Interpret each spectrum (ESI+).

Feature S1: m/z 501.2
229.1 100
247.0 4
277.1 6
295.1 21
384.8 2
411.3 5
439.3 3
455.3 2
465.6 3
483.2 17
Tentative composition C26H33N2O8+. This spectrum alone may not be enough to confirm it. Retention 14.8 min.

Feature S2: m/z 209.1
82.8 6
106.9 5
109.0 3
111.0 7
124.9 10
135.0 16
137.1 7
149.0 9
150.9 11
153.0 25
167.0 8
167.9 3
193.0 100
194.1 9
Tentative composition C12H14ClO+. This spectrum alone may not be enough to confirm it. Retention 20.4 min.

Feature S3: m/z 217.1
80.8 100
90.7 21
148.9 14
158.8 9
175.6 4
Tentative composition C10H17O5+. This spectrum alone may not be enough to confirm it. Retention 25.6 min.

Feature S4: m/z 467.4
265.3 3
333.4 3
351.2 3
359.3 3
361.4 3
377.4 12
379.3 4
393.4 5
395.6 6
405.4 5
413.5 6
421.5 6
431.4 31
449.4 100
Tentative composition C28H51O5+. This spectrum alone may not be enough to confirm it. Retention 15.6 min.

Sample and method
Species: Actaea racemosa
Instrument: LTQ XL
Material: seed extract
Data set: Analysis of botanicals and botanical supplements by LC-MS/MS-based molecular networking: approaches for annotating plant metabolites and authentication
Repository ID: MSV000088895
